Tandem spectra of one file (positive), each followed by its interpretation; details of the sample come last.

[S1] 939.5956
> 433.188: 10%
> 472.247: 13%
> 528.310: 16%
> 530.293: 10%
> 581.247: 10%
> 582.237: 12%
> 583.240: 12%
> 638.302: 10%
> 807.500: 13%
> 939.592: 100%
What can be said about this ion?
Ion formula probably C56H84NaO10+. This spectrum alone may not be enough to confirm it. Elutes at 613 s.

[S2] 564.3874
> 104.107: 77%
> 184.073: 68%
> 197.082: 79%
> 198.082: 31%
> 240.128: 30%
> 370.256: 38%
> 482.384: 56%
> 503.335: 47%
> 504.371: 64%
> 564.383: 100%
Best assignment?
Fragments with one fitting formula: 104.107 C5H14NO+. No formula scored well. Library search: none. Elutes at 573 s.

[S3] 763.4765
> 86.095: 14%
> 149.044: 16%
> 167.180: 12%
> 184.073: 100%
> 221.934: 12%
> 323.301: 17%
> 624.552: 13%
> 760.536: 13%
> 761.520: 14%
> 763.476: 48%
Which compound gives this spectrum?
Fragments with one fitting formula: 167.180 C12H23+. No formula scored well. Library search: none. Elutes at 695 s.

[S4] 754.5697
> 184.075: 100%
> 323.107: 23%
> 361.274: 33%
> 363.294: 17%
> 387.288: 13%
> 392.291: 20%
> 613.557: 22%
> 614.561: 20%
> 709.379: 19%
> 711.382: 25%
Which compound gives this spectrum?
Candidate ion formulas, none certain: C41H82NNaO7P+ (score 0.14, explains 77%). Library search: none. Elutes at 660 s.

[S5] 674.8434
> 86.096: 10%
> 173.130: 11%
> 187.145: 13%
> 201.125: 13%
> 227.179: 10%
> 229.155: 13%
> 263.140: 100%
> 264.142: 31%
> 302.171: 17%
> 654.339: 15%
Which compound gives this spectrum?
Fragments with one fitting formula: 86.096 C5H12N+. No formula scored well. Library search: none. Elutes at 279 s.

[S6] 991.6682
> 184.074: 38% = C12H10NO+
> 339.287: 19%
> 343.209: 16%
> 464.311: 38% = C23H47NO6P+
> 465.309: 18%
> 496.342: 100%
> 497.345: 24%
> 518.330: 16%
> 522.313: 19%
> 991.672: 52% = precursor
What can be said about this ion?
Tentatively the lipid LPC 16:0 (C24H50NO7P, [2M+H]+). This ion alone may not settle the call. Confidence 0.70. Elutes at 404 s.

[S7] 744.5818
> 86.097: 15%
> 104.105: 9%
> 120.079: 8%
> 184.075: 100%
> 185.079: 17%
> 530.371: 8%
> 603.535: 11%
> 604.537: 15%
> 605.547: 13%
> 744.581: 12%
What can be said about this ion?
Fragments with one fitting formula: 86.097 C5H12N+. No formula scored well. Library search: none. Elutes at 427 s.

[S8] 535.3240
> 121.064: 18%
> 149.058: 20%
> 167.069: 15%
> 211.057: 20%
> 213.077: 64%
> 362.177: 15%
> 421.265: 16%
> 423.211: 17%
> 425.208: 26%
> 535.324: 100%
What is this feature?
No formula scored well. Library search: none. Elutes at 556 s.

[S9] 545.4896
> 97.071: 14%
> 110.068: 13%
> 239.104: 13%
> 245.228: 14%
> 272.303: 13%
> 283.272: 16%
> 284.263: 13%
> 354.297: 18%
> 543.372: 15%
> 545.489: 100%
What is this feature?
Ion formula probably C34H66NaO3+. This ion alone may not settle the call. Much of the strong signal is not assigned to this ion. Elutes at 622 s.

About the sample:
Study organism: Pseudomonas aeruginosa group
Mass spectrometer: maXis
Sample metadata: health: cystic fibrosis; material: sputum (uncultured)
Dataset: WinCF pH Experiments
Tags: cystic fibrosis
